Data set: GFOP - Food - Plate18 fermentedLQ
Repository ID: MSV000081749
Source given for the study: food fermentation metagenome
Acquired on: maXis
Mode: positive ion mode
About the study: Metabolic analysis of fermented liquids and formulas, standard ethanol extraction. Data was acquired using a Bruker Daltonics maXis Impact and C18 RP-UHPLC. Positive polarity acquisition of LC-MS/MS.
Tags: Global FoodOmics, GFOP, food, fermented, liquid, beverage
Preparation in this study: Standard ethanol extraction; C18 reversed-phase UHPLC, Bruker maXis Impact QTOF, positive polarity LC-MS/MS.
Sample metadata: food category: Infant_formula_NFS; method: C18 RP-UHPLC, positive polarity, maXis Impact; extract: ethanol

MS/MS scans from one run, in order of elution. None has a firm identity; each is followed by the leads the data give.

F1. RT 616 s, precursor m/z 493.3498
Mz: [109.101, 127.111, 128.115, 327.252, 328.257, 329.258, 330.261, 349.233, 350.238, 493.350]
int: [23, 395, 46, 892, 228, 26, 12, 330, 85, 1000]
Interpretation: Peaks explained: 327.252 C19H35O4+, 127.111 C8H15O+. Best ion formula, uncertain: C27H50NaO6+.

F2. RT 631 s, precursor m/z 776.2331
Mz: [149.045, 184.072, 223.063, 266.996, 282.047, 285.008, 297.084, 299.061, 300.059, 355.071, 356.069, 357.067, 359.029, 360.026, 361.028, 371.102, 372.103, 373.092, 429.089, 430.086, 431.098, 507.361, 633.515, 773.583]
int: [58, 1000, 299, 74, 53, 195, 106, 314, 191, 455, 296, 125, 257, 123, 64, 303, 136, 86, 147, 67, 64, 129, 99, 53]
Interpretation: Reads as siloxane background ion.

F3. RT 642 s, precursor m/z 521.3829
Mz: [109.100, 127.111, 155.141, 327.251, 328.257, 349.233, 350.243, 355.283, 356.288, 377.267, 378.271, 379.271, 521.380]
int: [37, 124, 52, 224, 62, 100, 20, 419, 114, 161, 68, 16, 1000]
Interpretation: Main product ions: 377.267 C21H38NaO4+, 349.233 C19H34NaO4+, 127.111 C8H15O+. Best ion formula, uncertain: C29H54NaO6+.

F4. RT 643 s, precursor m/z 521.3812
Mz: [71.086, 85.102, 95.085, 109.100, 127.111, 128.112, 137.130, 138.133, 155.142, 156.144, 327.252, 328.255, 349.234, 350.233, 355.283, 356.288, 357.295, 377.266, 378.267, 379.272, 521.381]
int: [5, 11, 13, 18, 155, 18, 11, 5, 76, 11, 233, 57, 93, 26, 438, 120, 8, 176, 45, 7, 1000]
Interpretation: Assigned ions: 377.266 C21H38NaO4+, 349.234 C19H34NaO4+, 155.142 C10H19O+, 127.111 C8H15O+, 109.100 C8H13+. Best ion formula, uncertain: C29H54NaO6+.

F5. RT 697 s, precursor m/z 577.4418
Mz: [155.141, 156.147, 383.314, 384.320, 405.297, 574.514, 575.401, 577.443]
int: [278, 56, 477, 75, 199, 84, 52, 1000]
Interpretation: Best ion formula, uncertain: C33H62NaO6+.

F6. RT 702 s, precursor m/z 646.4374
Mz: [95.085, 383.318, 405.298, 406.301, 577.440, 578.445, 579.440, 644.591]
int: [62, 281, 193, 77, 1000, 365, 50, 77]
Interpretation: Tentative formulas, best first: C34H66NO6P2+ (score 0.09, explains 92%). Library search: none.

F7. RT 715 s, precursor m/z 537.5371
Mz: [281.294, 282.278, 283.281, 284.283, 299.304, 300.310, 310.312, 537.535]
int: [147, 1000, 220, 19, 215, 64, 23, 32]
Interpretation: Assigned ions: 299.304 C18H39N2O+, 282.278 C18H36NO+. Tentatively N-[2-(hexadecanoylamino)ethyl]hexadecanamide, CCCCCCCCCCCCCCCC(=O)NCCNC(=O)CCCCCCCCCCCCCCC or a related isomer (C34H68N2O2, [M+H]+).
Ranked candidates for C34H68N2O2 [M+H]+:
  N-[2-(hexadecanoylamino)ethyl]hexadecanamide, CCCCCCCCCCCCCCCC(=O)NCCNC(=O)CCCCCCCCCCCCCCC, p=0.68
  not listed, p=0.32

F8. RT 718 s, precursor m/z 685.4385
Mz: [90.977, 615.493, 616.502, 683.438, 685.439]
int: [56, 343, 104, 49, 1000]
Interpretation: Best ion formula, uncertain: C42H63NaO4P+. Another ion of the same compound would help confirm this.

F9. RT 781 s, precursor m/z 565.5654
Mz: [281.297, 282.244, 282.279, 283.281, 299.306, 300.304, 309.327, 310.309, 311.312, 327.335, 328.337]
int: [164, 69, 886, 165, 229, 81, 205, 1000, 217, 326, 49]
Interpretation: Main product ions: 310.309 C20H40NO+, 282.279 C18H36NO+. Likely N-[2-(hexadecanoylamino)ethyl]octadecanamide, CCCCCCCCCCCCCCCCCC(=O)NCCNC(=O)CCCCCCCCCCCCCCC or a close isomer (C36H72N2O2, [M+H]+).
Ranked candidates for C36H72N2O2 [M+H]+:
  N-[2-(hexadecanoylamino)ethyl]octadecanamide, CCCCCCCCCCCCCCCCCC(=O)NCCNC(=O)CCCCCCCCCCCCCCC, p=0.73
  not listed, p=0.27
